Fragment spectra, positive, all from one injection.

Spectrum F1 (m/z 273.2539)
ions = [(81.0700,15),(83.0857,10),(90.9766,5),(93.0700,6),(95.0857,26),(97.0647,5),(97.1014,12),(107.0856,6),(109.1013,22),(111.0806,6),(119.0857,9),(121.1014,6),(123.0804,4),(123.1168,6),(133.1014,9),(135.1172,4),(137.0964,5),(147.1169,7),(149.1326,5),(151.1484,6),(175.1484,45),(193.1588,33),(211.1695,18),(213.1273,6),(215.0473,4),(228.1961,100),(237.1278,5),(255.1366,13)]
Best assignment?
Mass differences fit C2H7N to 228.1961. Low-mass fragments fit 151.1484 C11H19+, 123.1168 C9H15+, 109.1013 C8H13+, 97.1014 C7H13+, 95.0857 C7H11+, 83.0857 C6H11+, 81.0700 C6H9+. Formula candidates: C15H33N2O2+ 0.13. It comes off at 505 s.

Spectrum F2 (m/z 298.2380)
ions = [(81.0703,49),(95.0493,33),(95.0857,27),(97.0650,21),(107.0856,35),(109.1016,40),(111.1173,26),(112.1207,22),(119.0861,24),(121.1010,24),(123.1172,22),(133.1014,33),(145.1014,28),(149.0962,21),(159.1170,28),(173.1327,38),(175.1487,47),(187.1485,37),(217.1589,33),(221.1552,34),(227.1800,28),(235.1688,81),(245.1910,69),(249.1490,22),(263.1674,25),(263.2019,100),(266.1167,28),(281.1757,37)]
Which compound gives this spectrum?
C17H32NO3+; most likely C17H28O3 as [M+NH4]+. No structure assigned. Confidence 0.84. It comes off at 537 s.
Fragment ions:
  245.1910 C17H25O+ (2 H2O + NH3 lost)
  235.1688 C15H23O2+ (C2H9NO lost)
  227.1800 C17H23+ (H9NO3 lost)
  217.1589 C15H21O+ (C2H11NO2 lost)
  187.1485 C14H19+
  159.1170 C12H15+
  149.0962 C10H13O+
  145.1014 C11H13+
  133.1014 C10H13+
  123.1172 C9H15+
  121.1010 C9H13+
  119.0861 C9H11+
  111.1173 C8H15+
  109.1016 C8H13+
  107.0856 C8H11+
  97.0650 C6H9O+
  95.0857 C7H11+
  95.0493 C6H7O+
  81.0703 C6H9+

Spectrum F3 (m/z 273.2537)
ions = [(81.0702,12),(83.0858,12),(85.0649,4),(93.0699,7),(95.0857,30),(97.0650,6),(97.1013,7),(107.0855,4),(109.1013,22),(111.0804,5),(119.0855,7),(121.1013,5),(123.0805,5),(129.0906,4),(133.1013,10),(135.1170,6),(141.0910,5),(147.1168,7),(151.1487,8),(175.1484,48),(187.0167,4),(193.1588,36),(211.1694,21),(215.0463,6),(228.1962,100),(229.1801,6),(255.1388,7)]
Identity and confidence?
Mass differences fit C2H7N to 228.1962. Low-mass fragments fit 109.1013 C8H13+, 97.1013 C7H13+, 95.0857 C7H11+, 83.0858 C6H11+, 81.0702 C6H9+. Formula candidates: C15H33N2O2+ 0.14. It comes off at 492 s.

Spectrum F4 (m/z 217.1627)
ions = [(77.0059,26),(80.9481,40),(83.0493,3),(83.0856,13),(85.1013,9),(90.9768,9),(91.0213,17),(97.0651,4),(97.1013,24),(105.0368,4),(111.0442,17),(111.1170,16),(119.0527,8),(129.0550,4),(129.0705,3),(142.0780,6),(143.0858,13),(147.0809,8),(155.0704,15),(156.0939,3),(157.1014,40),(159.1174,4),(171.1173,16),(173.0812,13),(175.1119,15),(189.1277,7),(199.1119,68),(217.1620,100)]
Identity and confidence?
Best ion formula, uncertain: C12H25OS+. This spectrum alone may not be enough to confirm it. It comes off at 544 s.

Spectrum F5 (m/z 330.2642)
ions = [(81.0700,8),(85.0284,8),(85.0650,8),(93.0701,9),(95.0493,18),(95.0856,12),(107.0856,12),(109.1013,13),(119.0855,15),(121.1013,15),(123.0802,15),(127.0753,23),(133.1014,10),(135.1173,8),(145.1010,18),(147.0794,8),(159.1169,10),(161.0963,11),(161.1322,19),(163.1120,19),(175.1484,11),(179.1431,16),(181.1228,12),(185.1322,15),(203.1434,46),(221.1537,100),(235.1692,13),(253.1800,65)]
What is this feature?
C18H36NO4+; most likely C18H32O4 as [M+NH4]+. No structure assigned. This scan alone may not settle the call. Confidence 0.84. It comes off at 535 s.
Fragment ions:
  253.1800 C15H25O3+ (C3H11NO lost)
  235.1692 C15H23O2+ (C3H13NO2 lost)
  181.1228 C11H17O2+
  179.1431 C12H19O+
  175.1484 C13H19+
  163.1120 C11H15O+
  161.1322 C12H17+
  161.0963 C11H13O+
  159.1169 C12H15+
  145.1010 C11H13+
  135.1173 C10H15+
  133.1014 C10H13+
  127.0753 C7H11O2+
  123.0802 C8H11O+
  121.1013 C9H13+
  119.0855 C9H11+
  109.1013 C8H13+
  107.0856 C8H11+
  95.0856 C7H11+
  95.0493 C6H7O+
  93.0701 C7H9+
  85.0650 C5H9O+
  85.0284 C4H5O2+
  81.0700 C6H9+

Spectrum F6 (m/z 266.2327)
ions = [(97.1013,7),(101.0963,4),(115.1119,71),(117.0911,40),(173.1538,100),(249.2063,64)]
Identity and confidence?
[M+NH4]+ of C13H28O4, probably Tri(propylene glycol) butyl ether, CCCCOCC(C)OCC(C)OCC(C)O. Confidence 0.71. It comes off at 493 s.
Ranked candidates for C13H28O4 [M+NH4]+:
  0.71 Tri(propylene glycol) butyl ether, CCCCOCC(C)OCC(C)OCC(C)O
  0.08 3-[3-(3-butoxypropoxy)propoxy]propan-1-ol, CCCCOCCCOCCCOCCCO
  0.21 none of these
Fragment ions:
  249.2063 C13H29O4+ (NH3 lost)
  173.1538 C10H21O2+ (*C(C)COC(C)COCCCC)
  117.0911 C6H13O2+ (*CC(C)OCC(C)O)
  115.1119 C7H15O+ (*C(C)COCCCC)
  101.0963 C6H13O+
  97.1013 C7H13+

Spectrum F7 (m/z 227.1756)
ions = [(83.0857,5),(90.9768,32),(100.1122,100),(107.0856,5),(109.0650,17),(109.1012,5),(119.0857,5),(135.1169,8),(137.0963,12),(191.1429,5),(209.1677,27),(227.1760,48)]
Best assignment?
Tentatively 1,8-diazacyclotetradecane-2,7-dione, O=C1CCCCC(=O)NCCCCCCN1 (C12H22N2O2, [M+H]+). Confidence 0.60. It comes off at 509 s.
Ranked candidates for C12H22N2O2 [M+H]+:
  0.60 1,8-diazacyclotetradecane-2,7-dione, O=C1CCCCC(=O)NCCCCCCN1
  0.40 none of these
Fragment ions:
  227.1760 C12H23N2O2+ precursor
  137.0963 C9H13O+ (C3H10N2O lost)
  135.1169 C10H15+ (C2H8N2O2 lost)
  119.0857 C9H11+
  109.1012 C8H13+
  109.0650 C7H9O+
  107.0856 C8H11+
  100.1122 C6H14N+
  83.0857 C6H11+

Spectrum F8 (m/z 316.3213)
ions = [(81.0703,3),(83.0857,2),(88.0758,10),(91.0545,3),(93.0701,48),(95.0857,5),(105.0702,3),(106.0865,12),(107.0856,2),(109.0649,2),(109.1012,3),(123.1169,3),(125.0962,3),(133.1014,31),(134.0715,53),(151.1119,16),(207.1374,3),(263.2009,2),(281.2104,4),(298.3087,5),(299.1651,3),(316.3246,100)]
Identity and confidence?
Low-mass fragments fit 106.0865 C4H12NO2+, 105.0702 C8H9+, 95.0857 C7H11+, 93.0701 C7H9+, 91.0545 C7H7+, 88.0758 C4H10NO+, 81.0703 C6H9+. It comes off at 589 s.

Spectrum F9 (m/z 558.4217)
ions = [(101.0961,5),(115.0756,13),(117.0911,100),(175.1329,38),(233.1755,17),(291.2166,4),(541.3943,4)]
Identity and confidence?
Tentatively PPG (9), CC(O)COC(C)COC(C)COC(C)COC(C)COC(C)COC(C)COC(C)COC(C)CO (C27H56O10, [M+NH4]+). Confidence 0.67. It comes off at 515 s.
Ranked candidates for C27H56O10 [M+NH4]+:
  0.67 PPG (9), CC(O)COC(C)COC(C)COC(C)COC(C)COC(C)COC(C)COC(C)COC(C)CO
  0.33 none of these
Fragment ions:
  541.3943 C27H57O10+ (NH3 lost)
  291.2166 C15H31O5+
  233.1755 C12H25O4+
  175.1329 C9H19O3+
  117.0911 C6H13O2+
  115.0756 C6H11O2+
  101.0961 C6H13O+

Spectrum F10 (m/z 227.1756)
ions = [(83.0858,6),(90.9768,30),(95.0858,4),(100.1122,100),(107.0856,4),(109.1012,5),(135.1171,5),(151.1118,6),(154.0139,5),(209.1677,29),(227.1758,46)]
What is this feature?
C12H23N2O2+; most likely C12H22N2O2 as [M+H]+. No structure assigned. Confidence 0.84. It comes off at 495 s.
Fragment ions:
  227.1758 C12H23N2O2+ precursor
  151.1118 C10H15O+ (C2H8N2O lost)
  135.1171 C10H15+ (C2H8N2O2 lost)
  109.1012 C8H13+
  107.0856 C8H11+
  100.1122 C6H14N+
  95.0858 C7H11+
  83.0858 C6H11+

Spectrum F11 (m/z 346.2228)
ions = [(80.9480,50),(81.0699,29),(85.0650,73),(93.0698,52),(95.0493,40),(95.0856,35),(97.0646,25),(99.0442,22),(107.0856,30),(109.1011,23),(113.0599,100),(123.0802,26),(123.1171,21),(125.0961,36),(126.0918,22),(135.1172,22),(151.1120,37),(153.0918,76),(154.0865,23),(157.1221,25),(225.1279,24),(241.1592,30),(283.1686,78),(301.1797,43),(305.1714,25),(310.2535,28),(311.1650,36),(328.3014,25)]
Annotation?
Best ion formula, uncertain: C17H32NO6+. Confidence 0.82. It comes off at 557 s.
Fragment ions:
  157.1221 C9H17O2+
  154.0865 C8H12NO2+
  153.0918 C9H13O2+
  151.1120 C10H15O+
  135.1172 C10H15+
  125.0961 C8H13O+
  123.1171 C9H15+
  123.0802 C8H11O+
  113.0599 C6H9O2+
  109.1011 C8H13+
  107.0856 C8H11+
  99.0442 C5H7O2+
  97.0646 C6H9O+
  95.0856 C7H11+
  95.0493 C6H7O+
  93.0698 C7H9+
  85.0650 C5H9O+
  81.0699 C6H9+

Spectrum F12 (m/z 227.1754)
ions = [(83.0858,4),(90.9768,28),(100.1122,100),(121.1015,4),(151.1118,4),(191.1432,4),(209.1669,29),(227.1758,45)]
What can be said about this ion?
C12H23N2O2+; most likely C12H22N2O2 as [M+H]+. No structure assigned. Confidence 0.85. It comes off at 486 s.
Fragment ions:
  227.1758 C12H23N2O2+ precursor
  151.1118 C10H15O+ (C2H8N2O lost)
  121.1015 C9H13+
  100.1122 C6H14N+
  83.0858 C6H11+

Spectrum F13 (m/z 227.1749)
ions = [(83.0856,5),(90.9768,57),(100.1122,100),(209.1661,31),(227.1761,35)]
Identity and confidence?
Tentatively 1,8-diazacyclotetradecane-2,7-dione, O=C1CCCCC(=O)NCCCCCCN1 (C12H22N2O2, [M+H]+). This scan alone may not settle the call. Confidence 0.54. It comes off at 476 s.
Ranked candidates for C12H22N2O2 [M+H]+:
  0.54 1,8-diazacyclotetradecane-2,7-dione, O=C1CCCCC(=O)NCCCCCCN1
  0.46 none of these
Fragment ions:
  227.1761 C12H23N2O2+ precursor
  209.1661 C12H21N2O+ (H2O lost)
  100.1122 C6H14N+
  83.0856 C6H11+

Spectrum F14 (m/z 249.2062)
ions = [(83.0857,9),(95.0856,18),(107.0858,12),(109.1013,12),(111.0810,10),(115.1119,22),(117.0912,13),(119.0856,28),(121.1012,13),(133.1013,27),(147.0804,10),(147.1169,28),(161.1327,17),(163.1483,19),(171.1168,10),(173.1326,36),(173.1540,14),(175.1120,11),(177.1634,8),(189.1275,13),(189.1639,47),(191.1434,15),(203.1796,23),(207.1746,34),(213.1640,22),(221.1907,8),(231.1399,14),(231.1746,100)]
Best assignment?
Best ion formula, uncertain: C13H29O4+. This scan alone may not settle the call. It comes off at 500 s.

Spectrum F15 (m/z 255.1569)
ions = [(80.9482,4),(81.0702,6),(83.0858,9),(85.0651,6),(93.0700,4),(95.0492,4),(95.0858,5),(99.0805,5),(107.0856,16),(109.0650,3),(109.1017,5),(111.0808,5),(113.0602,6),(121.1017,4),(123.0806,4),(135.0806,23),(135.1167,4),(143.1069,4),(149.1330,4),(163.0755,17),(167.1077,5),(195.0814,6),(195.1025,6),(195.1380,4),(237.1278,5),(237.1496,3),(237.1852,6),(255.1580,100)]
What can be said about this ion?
C12H24NaO4+; most likely C12H24O4 as [M+Na]+. No structure assigned. Confidence 0.89. It comes off at 527 s.
Fragment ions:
  255.1580 C12H24NaO4+ precursor
  195.1380 C12H19O2+ (H5NaO2 lost)
  167.1077 C10H15O2+ (C2H9NaO2 lost)
  149.1330 C11H17+
  143.1069 C8H15O2+
  135.1167 C10H15+
  135.0806 C9H11O+
  123.0806 C8H11O+
  121.1017 C9H13+
  113.0602 C6H9O2+
  111.0808 C7H11O+
  109.1017 C8H13+
  109.0650 C7H9O+
  107.0856 C8H11+
  99.0805 C6H11O+
  95.0858 C7H11+
  95.0492 C6H7O+
  93.0700 C7H9+
  85.0651 C5H9O+
  83.0858 C6H11+
  81.0702 C6H9+

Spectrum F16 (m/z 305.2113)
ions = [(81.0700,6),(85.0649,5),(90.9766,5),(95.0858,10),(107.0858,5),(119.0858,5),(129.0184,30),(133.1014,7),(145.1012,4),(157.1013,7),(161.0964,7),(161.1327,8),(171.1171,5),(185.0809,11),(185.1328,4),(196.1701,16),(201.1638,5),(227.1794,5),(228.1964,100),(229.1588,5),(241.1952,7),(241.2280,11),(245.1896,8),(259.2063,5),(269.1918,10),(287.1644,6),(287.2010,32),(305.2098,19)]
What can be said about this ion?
The ion is C19H29O3+. Some main peaks are unassigned, so the spectrum may be mixed. It comes off at 523 s.

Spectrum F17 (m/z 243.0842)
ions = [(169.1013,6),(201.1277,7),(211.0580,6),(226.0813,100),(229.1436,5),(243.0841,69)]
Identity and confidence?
C15H15OS+; most likely C15H14OS as [M+H]+. No structure assigned. Confidence 0.89. It comes off at 546 s.
Ranked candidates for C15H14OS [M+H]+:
  0.10 9,9-dimethylthioxanthene 10-oxide, CC1(C)c2ccccc2S(=O)c2ccccc21
  0.07 2,7-dimethyl-9H-thioxanthene 10-oxide, Cc1ccc2c(c1)Cc1cc(C)ccc1S2=O
  0.04 2-ethyl-8-methyldibenzothiophene 5-oxide, CCc1ccc2c(c1)-c1cc(C)ccc1S2=O
  0.04 1,2-dimethyl-9H-thioxanthene 10-oxide, Cc1ccc2c(c1C)Cc1ccccc1S2=O
  0.75 none of these
Fragment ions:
  243.0841 C15H15OS+ precursor
  226.0813 C15H14S+•
  211.0580 C14H11S+ (CH4O lost)
  169.1013 C13H13+ (C2H2OS lost)

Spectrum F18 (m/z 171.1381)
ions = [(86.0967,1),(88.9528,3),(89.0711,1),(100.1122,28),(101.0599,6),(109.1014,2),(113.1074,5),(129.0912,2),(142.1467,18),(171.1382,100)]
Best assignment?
C10H19O2+; most likely C10H18O2 as [M+H]+. No structure assigned. It comes off at 523 s.

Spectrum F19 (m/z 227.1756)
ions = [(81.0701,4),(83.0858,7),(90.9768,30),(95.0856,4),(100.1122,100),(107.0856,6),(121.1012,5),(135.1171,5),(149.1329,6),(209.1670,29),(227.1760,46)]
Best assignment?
Tentatively 1,8-diazacyclotetradecane-2,7-dione, O=C1CCCCC(=O)NCCCCCCN1 (C12H22N2O2, [M+H]+). Confidence 0.61. It comes off at 503 s.
Ranked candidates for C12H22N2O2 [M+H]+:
  0.61 1,8-diazacyclotetradecane-2,7-dione, O=C1CCCCC(=O)NCCCCCCN1
  0.39 none of these
Fragment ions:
  227.1760 C12H23N2O2+ precursor
  149.1329 C11H17+ (CH6N2O2 lost)
  135.1171 C10H15+ (C2H8N2O2 lost)
  121.1012 C9H13+
  107.0856 C8H11+
  100.1122 C6H14N+
  95.0856 C7H11+
  83.0858 C6H11+
  81.0701 C6H9+

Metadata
Source given for the study: environmental samples
Acquired on: Q Exactive
Sample metadata: material: reef water dissolved organic matter; setting: coral reef
Dataset: Moorea2021 Diel PearlJam Recharge
Tags: Coral reefs, DOM
